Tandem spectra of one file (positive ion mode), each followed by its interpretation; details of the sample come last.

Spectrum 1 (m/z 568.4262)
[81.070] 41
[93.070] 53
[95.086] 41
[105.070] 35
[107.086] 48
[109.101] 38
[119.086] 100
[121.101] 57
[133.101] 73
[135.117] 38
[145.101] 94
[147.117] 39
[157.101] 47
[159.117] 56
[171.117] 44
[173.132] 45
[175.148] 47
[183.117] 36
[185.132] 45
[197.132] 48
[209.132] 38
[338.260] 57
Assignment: Small ions: 173.132 C13H17+, 171.117 C13H15+, 159.117 C12H15+, 157.101 C12H13+, 147.117 C11H15+, 145.101 C11H13+, 135.117 C10H15+, 133.101 C10H13+, 121.101 C9H13+, 119.086 C9H11+, 109.101 C8H13+, 107.086 C8H11+, 105.070 C8H9+, 95.086 C7H11+, 93.070 C7H9+, 81.070 C6H9+. Candidate ion formulas, none certain: C38H54N3O+ (score 0.32, explains 100%). tR 8.4 min.

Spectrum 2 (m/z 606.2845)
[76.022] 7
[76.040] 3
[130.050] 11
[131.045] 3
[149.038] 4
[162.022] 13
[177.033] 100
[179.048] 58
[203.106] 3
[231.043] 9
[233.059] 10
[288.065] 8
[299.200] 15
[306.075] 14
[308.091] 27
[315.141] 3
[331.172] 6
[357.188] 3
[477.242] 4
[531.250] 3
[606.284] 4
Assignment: Small ions: 130.050 C5H8NO3+. Candidate ion formulas, none certain: C30H44N3O8S+ (score 0.20, explains 98%). tR 6.2 min.

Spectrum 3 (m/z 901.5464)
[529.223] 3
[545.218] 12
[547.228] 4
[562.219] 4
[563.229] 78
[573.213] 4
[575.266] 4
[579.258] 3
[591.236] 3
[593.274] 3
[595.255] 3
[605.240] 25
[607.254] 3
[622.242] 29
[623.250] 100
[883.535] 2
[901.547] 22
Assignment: [M+H]+ of C55H72N4O7; a weak lead is C=CC1=C(C)C2=NC1=CC1=NC(=C(CC)C1=CO)C=c1[nH]c3c(c1C)C(=O)C(O)(C(=O)OC)C=3C1=NC(=C2)C(C)C1CCC(=O)OCC=C(C)CCCC(C)CCCC(C)CCCC(C)C or something close to it. Confidence 0.50. tR 8.1 min.
Ranked candidates for C55H72N4O7 [M+H]+: C=CC1=C(C)C2=NC1=CC1=NC(=C(CC)C1=CO)C=c1[nH]c3c(c1C)C(=O)C(O)(C(=O)OC)C=3C1=NC(=C2)C(C)C1CCC(=O)OCC=C(C)CCCC(C)CCCC(C)CCCC(C)C: 0.50; other: 0.50
Peak assignments: m/z 901.547 precursor; m/z 623.250 C35H35N4O7+; m/z 622.242 C35H34N4O7+•; m/z 605.240 C35H33N4O6+; m/z 573.213 C34H29N4O5+; m/z 563.229 C33H31N4O5+; m/z 545.218 C33H29N4O4+

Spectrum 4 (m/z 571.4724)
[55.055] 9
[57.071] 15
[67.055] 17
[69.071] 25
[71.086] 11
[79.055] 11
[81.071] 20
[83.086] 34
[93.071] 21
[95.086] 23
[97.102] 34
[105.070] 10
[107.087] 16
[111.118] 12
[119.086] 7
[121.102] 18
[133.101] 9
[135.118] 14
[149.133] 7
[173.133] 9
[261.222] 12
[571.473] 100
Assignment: Tentative composition C37H63O4+. tR 8.5 min.
Peak assignments: m/z 571.473 precursor; m/z 261.222 C18H29O+; m/z 173.133 C13H17+; m/z 149.133 C11H17+; m/z 135.118 C10H15+; m/z 133.101 C10H13+; m/z 121.102 C9H13+; m/z 119.086 C9H11+; m/z 111.118 C8H15+; m/z 107.087 C8H11+; m/z 105.070 C8H9+; m/z 97.102 C7H13+; m/z 95.086 C7H11+; m/z 93.071 C7H9+; m/z 83.086 C6H11+; m/z 81.071 C6H9+; m/z 79.055 C6H7+; m/z 71.086 C5H11+; m/z 69.071 C5H9+; m/z 67.055 C5H7+; m/z 57.071 C4H9+; m/z 55.055 C4H7+

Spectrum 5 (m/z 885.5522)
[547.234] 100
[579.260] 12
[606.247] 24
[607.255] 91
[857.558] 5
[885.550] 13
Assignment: [M+H]+ of C55H72N4O6; a weak lead is Pheophytin-b, C=Cc1c(C)c2cc3nc(c4c5[nH]c(cc6nc(cc1[nH]2)C(C=O)=C6CC)c(C)c5C(=O)C4C(=O)OC)C(CCC(=O)OCC=C(C)CCCC(C)CCCC(C)CCCC(C)C)C3C or something close to it. Class: Tetrapyrroles and derivatives. Confidence 0.67. tR 8.2 min.
Ranked candidates for C55H72N4O6 [M+H]+: Pheophytin-b, C=Cc1c(C)c2cc3nc(c4c5[nH]c(cc6nc(cc1[nH]2)C(C=O)=C6CC)c(C)c5C(=O)C4C(=O)OC)C(CCC(=O)OCC=C(C)CCCC(C)CCCC(C)CCCC(C)C)C3C: 0.67; other: 0.33
Peak assignments: m/z 885.550 precursor; m/z 857.558 C54H73N4O5+ (CO lost); m/z 607.255 C35H35N4O6+; m/z 606.247 C35H34N4O6+•; m/z 579.260 C34H35N4O5+; m/z 547.234 C33H31N4O4+

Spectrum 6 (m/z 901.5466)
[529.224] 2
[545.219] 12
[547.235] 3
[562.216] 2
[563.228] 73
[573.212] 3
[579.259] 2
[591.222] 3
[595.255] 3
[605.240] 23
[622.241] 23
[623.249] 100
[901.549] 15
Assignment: [M+H]+ of C55H72N4O7; a weak lead is C=CC1=C(C)C2=NC1=CC1=NC(=C(CC)C1=CO)C=c1[nH]c3c(c1C)C(=O)C(O)(C(=O)OC)C=3C1=NC(=C2)C(C)C1CCC(=O)OCC=C(C)CCCC(C)CCCC(C)CCCC(C)C or something close to it. Confidence 0.51. tR 7.6 min.
Ranked candidates for C55H72N4O7 [M+H]+: C=CC1=C(C)C2=NC1=CC1=NC(=C(CC)C1=CO)C=c1[nH]c3c(c1C)C(=O)C(O)(C(=O)OC)C=3C1=NC(=C2)C(C)C1CCC(=O)OCC=C(C)CCCC(C)CCCC(C)CCCC(C)C: 0.51; other: 0.49
Peak assignments: m/z 901.549 precursor; m/z 623.249 C35H35N4O7+; m/z 622.241 C35H34N4O7+•; m/z 605.240 C35H33N4O6+; m/z 563.228 C33H31N4O5+; m/z 545.219 C33H29N4O4+

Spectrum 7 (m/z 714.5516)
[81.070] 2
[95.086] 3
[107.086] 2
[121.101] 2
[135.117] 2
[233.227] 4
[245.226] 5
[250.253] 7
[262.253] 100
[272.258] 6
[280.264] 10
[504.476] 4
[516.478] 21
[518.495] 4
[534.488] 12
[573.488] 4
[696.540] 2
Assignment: A weak lead: HexCer 34:2;O3, C40H75NO9, [M+H]+. Confidence 0.63. tR 8.3 min.
Peak assignments: m/z 573.488 C37H65O4+; m/z 534.488 C34H64NO3+; m/z 518.495 C34H64NO2+; m/z 516.478 C34H62NO2+; m/z 280.264 C18H34NO+; m/z 272.258 C16H34NO2+; m/z 262.253 C18H32N+; m/z 250.253 C17H32N+; m/z 245.226 C18H29+; m/z 233.227 C17H29+

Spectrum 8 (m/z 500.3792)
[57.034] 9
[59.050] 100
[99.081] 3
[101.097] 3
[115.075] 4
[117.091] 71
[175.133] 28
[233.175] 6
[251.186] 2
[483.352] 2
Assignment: [M+NH4]+ of C24H50O9, probably PPG (8), CC(O)COC(C)COC(C)COC(C)COC(C)COC(C)COC(C)COC(C)CO. Class: Organooxygen compounds. Confidence 0.72. tR 6.6 min.
Ranked candidates for C24H50O9 [M+NH4]+: PPG (8), CC(O)COC(C)COC(C)COC(C)COC(C)COC(C)COC(C)COC(C)CO: 0.72; CC(O)COC(C)COC(C)COC(C)COCC(C)OCC(C)OCC(C)OCC(C)O: 0.06; other: 0.22
Peak assignments: m/z 233.175 C12H25O4+; m/z 175.133 C9H19O3+; m/z 117.091 C6H13O2+; m/z 59.050 C3H7O+; m/z 57.034 C3H5O+

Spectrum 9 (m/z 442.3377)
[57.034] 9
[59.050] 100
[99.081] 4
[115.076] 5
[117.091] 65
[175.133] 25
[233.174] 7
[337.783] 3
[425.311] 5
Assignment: [M+NH4]+ of C21H44O8, probably PPG (7), CC(O)COC(C)COC(C)COC(C)COC(C)COC(C)COC(C)CO. Class: Organooxygen compounds. Confidence 0.86. tR 6.1 min.
Ranked candidates for C21H44O8 [M+NH4]+: PPG (7), CC(O)COC(C)COC(C)COC(C)COC(C)COC(C)COC(C)CO: 0.86; CC(O)COCC(C)OCC(C)OCC(C)OCC(C)OCC(C)OCC(C)O: 0.03; other: 0.11
Peak assignments: m/z 425.311 C21H45O8+ (NH3 lost); m/z 233.174 C12H25O4+; m/z 175.133 C9H19O3+; m/z 117.091 C6H13O2+; m/z 115.076 C6H11O2+; m/z 59.050 C3H7O+; m/z 57.034 C3H5O+

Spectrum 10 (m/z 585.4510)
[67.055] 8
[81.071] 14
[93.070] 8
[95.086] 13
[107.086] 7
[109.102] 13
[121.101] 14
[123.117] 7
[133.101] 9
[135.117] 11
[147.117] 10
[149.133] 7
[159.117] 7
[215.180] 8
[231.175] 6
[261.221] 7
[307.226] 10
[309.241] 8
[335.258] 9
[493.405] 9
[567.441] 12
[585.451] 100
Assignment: Tentative composition C37H61O5+. tR 8.4 min.
Peak assignments: m/z 585.451 precursor; m/z 567.441 C37H59O4+ (H2O lost); m/z 493.405 C34H53O2+ (C3H8O3 lost); m/z 335.258 C21H35O3+; m/z 307.226 C19H31O3+; m/z 261.221 C18H29O+; m/z 231.175 C16H23O+; m/z 215.180 C16H23+; m/z 159.117 C12H15+; m/z 149.133 C11H17+; m/z 147.117 C11H15+; m/z 135.117 C10H15+; m/z 133.101 C10H13+; m/z 123.117 C9H15+; m/z 121.101 C9H13+; m/z 109.102 C8H13+; m/z 107.086 C8H11+; m/z 95.086 C7H11+; m/z 93.070 C7H9+; m/z 81.071 C6H9+; m/z 67.055 C5H7+

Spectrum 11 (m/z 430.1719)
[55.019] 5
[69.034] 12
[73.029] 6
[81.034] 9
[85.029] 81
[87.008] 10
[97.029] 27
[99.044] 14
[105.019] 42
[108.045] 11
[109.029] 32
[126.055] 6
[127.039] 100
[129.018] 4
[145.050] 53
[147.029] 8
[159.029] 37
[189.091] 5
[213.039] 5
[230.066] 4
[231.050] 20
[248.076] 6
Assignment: [M+NH4]+ of C19H24O10; a weak lead is C=CCc1ccc(OC2OC(COC(=O)CC(=O)O)C(O)C(O)C2O)c(OC)c1 or something close to it. Confidence 0.50. tR 5.5 min.
Ranked candidates for C19H24O10 [M+NH4]+: C=CCc1ccc(OC2OC(COC(=O)CC(=O)O)C(O)C(O)C2O)c(OC)c1: 0.26; other: 0.74
Peak assignments: m/z 248.076 C9H14NO7+; m/z 231.050 C9H11O7+; m/z 213.039 C9H9O6+; m/z 189.091 C12H13O2+; m/z 159.029 C6H7O5+; m/z 147.029 C5H7O5+; m/z 145.050 C6H9O4+; m/z 127.039 C6H7O3+; m/z 109.029 C6H5O2+; m/z 105.019 C3H5O4+; m/z 99.044 C5H7O2+; m/z 97.029 C5H5O2+; m/z 87.008 C3H3O3+; m/z 85.029 C4H5O2+; m/z 81.034 C5H5O+; m/z 73.029 C3H5O2+; m/z 69.034 C4H5O+; m/z 55.019 C3H3O+

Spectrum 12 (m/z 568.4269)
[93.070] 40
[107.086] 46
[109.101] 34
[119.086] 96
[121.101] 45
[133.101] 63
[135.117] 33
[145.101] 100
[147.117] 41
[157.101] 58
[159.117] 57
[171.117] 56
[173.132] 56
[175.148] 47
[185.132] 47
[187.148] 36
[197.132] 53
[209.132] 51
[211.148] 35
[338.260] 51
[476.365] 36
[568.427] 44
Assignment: Small ions: 173.132 C13H17+, 171.117 C13H15+, 159.117 C12H15+, 157.101 C12H13+, 147.117 C11H15+, 145.101 C11H13+, 135.117 C10H15+, 133.101 C10H13+, 121.101 C9H13+, 119.086 C9H11+, 109.101 C8H13+, 107.086 C8H11+, 93.070 C7H9+. Candidate ion formulas, none certain: C38H54N3O+ (score 0.45, explains 100%). tR 7.6 min.

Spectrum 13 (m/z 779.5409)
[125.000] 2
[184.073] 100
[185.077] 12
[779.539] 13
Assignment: Probably PC 36:6, C44H76NO8P, as [M+H]+. What was isolated is the M+1 isotope of that ion. Confidence 0.81. tR 7.5 min.

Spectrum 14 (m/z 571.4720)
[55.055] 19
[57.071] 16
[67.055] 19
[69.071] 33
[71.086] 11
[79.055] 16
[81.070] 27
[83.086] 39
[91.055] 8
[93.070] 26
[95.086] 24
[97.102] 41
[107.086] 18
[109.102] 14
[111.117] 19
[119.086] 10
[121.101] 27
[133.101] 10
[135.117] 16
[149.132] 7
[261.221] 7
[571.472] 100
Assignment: Tentative composition C37H63O4+. tR 7.6 min.
Peak assignments: m/z 571.472 precursor; m/z 261.221 C18H29O+; m/z 149.132 C11H17+; m/z 135.117 C10H15+; m/z 133.101 C10H13+; m/z 121.101 C9H13+; m/z 119.086 C9H11+; m/z 111.117 C8H15+; m/z 109.102 C8H13+; m/z 107.086 C8H11+; m/z 97.102 C7H13+; m/z 95.086 C7H11+; m/z 93.070 C7H9+; m/z 91.055 C7H7+; m/z 83.086 C6H11+; m/z 81.070 C6H9+; m/z 79.055 C6H7+; m/z 71.086 C5H11+; m/z 69.071 C5H9+; m/z 67.055 C5H7+; m/z 57.071 C4H9+; m/z 55.055 C4H7+

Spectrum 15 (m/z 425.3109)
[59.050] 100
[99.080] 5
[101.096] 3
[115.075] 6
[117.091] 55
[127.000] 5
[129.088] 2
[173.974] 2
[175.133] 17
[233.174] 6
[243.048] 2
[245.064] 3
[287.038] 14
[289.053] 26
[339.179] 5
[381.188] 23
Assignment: [M+H]+ of C21H44O8, probably PPG (7), CC(O)COC(C)COC(C)COC(C)COC(C)COC(C)COC(C)CO. Confidence 0.87. tR 6.2 min.
Ranked candidates for C21H44O8 [M+H]+: PPG (7), CC(O)COC(C)COC(C)COC(C)COC(C)COC(C)COC(C)CO: 0.87; other: 0.13
Peak assignments: m/z 233.174 C12H25O4+; m/z 175.133 C9H19O3+; m/z 117.091 C6H13O2+; m/z 115.075 C6H11O2+; m/z 99.080 C6H11O+; m/z 59.050 C3H7O+

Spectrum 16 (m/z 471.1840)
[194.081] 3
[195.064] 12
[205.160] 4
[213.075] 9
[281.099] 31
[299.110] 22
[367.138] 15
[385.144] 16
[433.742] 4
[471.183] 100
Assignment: [M+Na]+ of C20H32O11, probably CC(O)CC(=O)OC(C)CC(=O)OC(C)CC(=O)OC(C)CC(=O)OC(C)CC(=O)O. Class: Carboxylic acids and derivatives. Confidence 0.78. tR 6.3 min.
Ranked candidates for C20H32O11 [M+Na]+: CC(O)CC(=O)OC(C)CC(=O)OC(C)CC(=O)OC(C)CC(=O)OC(C)CC(=O)O: 0.78; other: 0.22
Peak assignments: m/z 471.183 precursor; m/z 367.138 C16H24NaO8+; m/z 299.110 C12H20NaO7+; m/z 281.099 C12H18NaO6+; m/z 195.064 C8H12NaO4+

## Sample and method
Organism listed for the study: Viridiplantae
Instrument: Orbitrap Fusion
Setting: botanical garden, adult live plants
Material: leaf
Dataset: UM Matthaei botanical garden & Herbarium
